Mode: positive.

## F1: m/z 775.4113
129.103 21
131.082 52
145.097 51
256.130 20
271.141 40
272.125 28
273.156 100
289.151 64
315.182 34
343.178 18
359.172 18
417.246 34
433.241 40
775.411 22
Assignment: Fragments with one fitting formula: 131.082 C5H11N2O2+, 129.103 C6H13N2O+. RT = 2.0 min

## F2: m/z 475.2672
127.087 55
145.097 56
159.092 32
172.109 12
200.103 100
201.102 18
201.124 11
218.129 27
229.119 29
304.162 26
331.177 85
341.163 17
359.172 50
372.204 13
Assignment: Ion formula probably C23H35N6O5+. RT = 1.7 min.
Peak assignments: m/z 372.204 C19H26N5O3+ (C4H9NO2 lost) | m/z 359.172 C18H23N4O4+ (C5H12N2O lost) | m/z 331.177 C17H23N4O3+ (C6H12N2O2 lost) | m/z 304.162 C11H22N5O5+ (C12H13N lost) | m/z 218.129 C12H16N3O+ | m/z 201.124 C9H17N2O3+ | m/z 201.102 C12H13N2O+ | m/z 200.103 C8H14N3O3+ | m/z 172.109 C7H14N3O2+ | m/z 159.092 C10H11N2+ | m/z 145.097 C6H13N2O2+ | m/z 127.087 C6H11N2O+

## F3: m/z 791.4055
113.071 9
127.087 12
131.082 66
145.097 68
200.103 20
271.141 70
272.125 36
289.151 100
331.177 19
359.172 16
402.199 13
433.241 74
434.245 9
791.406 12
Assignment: Ion C35H55N10O11+, likely [M+H]+ of C35H54N10O11; structure open. RT = 1.9 min.
Peak assignments: m/z 791.406 C35H55N10O11+ (precursor) | m/z 331.177 C17H23N4O3+ | m/z 200.103 C8H14N3O3+ | m/z 145.097 C6H13N2O2+ | m/z 131.082 C5H11N2O2+ | m/z 127.087 C6H11N2O+ | m/z 113.071 C5H9N2O+

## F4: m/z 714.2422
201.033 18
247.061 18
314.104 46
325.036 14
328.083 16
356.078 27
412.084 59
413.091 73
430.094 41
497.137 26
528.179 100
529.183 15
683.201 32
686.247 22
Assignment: Losses from the precursor: CO to 686.247, CH5N to 683.201. RT = 1.7 min

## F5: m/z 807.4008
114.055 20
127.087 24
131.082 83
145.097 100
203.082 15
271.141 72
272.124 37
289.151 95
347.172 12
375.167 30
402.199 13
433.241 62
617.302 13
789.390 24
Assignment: Losses from the precursor: H2O to 789.390. Fragments with one fitting formula: 145.097 C6H13N2O2+, 131.082 C5H11N2O2+, 127.087 C6H11N2O+, 114.055 C5H8NO2+. RT = 1.6 min

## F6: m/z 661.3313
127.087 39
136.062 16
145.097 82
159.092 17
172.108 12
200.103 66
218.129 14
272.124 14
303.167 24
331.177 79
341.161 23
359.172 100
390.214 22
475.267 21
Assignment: Fragments with one fitting formula: 159.092 C10H11N2+, 145.097 C6H13N2O2+, 127.087 C6H11N2O+. Often a marker: 159.092 (tryptophan immonium); isomers are possible. RT = 1.8 min

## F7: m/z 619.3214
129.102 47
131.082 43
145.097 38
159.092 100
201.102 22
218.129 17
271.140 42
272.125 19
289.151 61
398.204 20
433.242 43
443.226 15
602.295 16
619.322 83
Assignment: Losses from the precursor: NH3 to 602.295. Fragments with one fitting formula: 159.092 C10H11N2+, 145.097 C6H13N2O2+, 131.082 C5H11N2O2+, 129.102 C6H13N2O+. Often a marker: 159.092 (tryptophan immonium); isomers are possible. Tentative formulas, best first: C32H47N2O10+ (score 0.20, explains 100%); C27H47N4O12+ (score 0.10, explains 100%). RT = 1.7 min

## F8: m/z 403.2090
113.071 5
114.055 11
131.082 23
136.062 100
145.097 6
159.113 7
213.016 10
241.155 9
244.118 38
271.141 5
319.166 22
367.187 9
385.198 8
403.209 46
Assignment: Ion formula probably C18H31N2O8+. This scan alone may not settle the call. RT = 1.9 min

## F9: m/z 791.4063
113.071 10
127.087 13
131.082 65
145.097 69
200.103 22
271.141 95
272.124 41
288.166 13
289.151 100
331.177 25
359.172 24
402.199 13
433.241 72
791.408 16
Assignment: Ion C35H55N10O11+, likely [M+H]+ of C35H54N10O11; structure open. RT = 1.7 min.
Peak assignments: m/z 791.408 C35H55N10O11+ (precursor) | m/z 288.166 C11H22N5O4+ | m/z 200.103 C8H14N3O3+ | m/z 145.097 C6H13N2O2+ | m/z 131.082 C5H11N2O2+ | m/z 127.087 C6H11N2O+ | m/z 113.071 C5H9N2O+

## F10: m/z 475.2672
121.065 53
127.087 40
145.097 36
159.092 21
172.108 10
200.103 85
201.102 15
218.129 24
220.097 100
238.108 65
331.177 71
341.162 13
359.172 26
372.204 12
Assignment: Fragments with one fitting formula: 159.092 C10H11N2+, 145.097 C6H13N2O2+, 127.087 C6H11N2O+, 121.065 C8H9O+. Often a marker: 159.092 (tryptophan immonium); isomers are possible. RT = 1.9 min

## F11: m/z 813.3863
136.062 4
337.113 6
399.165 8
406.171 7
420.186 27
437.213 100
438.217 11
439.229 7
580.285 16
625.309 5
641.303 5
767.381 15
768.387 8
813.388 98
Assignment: Ion formula probably C35H54N10NaO11+. Another ion of the same compound would help confirm this. RT = 1.8 min.
Peak assignments: m/z 813.388 C35H54N10NaO11+ (precursor) | m/z 767.381 C34H52N10NaO9+ (CH2O2 lost) | m/z 136.062 C5H6N5+

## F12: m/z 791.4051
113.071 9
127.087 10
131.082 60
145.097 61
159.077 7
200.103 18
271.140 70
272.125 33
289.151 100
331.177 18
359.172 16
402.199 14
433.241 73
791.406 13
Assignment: Ion C35H55N10O11+, likely [M+H]+ of C35H54N10O11; structure open. RT = 1.8 min.
Peak assignments: m/z 791.406 C35H55N10O11+ (precursor) | m/z 200.103 C8H14N3O3+ | m/z 159.077 C6H11N2O3+ | m/z 145.097 C6H13N2O2+ | m/z 131.082 C5H11N2O2+ | m/z 127.087 C6H11N2O+ | m/z 113.071 C5H9N2O+

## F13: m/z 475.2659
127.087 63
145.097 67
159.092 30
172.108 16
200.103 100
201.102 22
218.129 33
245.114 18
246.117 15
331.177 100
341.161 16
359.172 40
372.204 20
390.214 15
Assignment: Ion formula probably C23H35N6O5+. RT = 1.6 min.
Peak assignments: m/z 390.214 C19H28N5O4+ (C4H7NO lost) | m/z 372.204 C19H26N5O3+ (C4H9NO2 lost) | m/z 359.172 C18H23N4O4+ (C5H12N2O lost) | m/z 341.161 C18H21N4O3+ (C5H14N2O2 lost) | m/z 331.177 C17H23N4O3+ (C6H12N2O2 lost) | m/z 218.129 C12H16N3O+ | m/z 201.102 C12H13N2O+ | m/z 200.103 C8H14N3O3+ | m/z 172.108 C7H14N3O2+ | m/z 159.092 C10H11N2+ | m/z 145.097 C6H13N2O2+ | m/z 127.087 C6H11N2O+

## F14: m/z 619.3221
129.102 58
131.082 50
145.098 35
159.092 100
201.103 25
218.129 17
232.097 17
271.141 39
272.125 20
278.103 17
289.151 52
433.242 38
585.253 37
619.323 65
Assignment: Fragments with one fitting formula: 159.092 C10H11N2+, 129.102 C6H13N2O+. Often a marker: 159.092 (tryptophan immonium); isomers are possible. Tentative formulas, best first: C32H47N2O10+ (score 0.32, explains 90%). RT = 1.9 min

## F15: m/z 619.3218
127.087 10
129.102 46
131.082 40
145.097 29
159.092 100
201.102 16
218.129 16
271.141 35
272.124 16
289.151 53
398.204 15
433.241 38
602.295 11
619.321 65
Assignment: Losses from the precursor: NH3 to 602.295. Fragments with one fitting formula: 159.092 C10H11N2+, 145.097 C6H13N2O2+, 131.082 C5H11N2O2+, 129.102 C6H13N2O+, 127.087 C6H11N2O+. Often a marker: 159.092 (tryptophan immonium); isomers are possible. Tentative formulas, best first: C32H47N2O10+ (score 0.36, explains 97%). RT = 1.8 min

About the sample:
Organism: Streptomyces sp.
Mass spectrometer: Q Exactive
Study design: Culture extracts of about 100 Streptomyces strains grown on ISP-2 agar medium were profiled by untargeted LC-MS/MS to expand public MS/MS data on actinomycete natural products. The design is a survey of many strains, with no treatment comparison.
Sample: medium: ISP-2 agar; method: C18 reversed phase, positive mode DDA, Q Exactive; time: 14 days; extract: methanol; material: culture extract
Project: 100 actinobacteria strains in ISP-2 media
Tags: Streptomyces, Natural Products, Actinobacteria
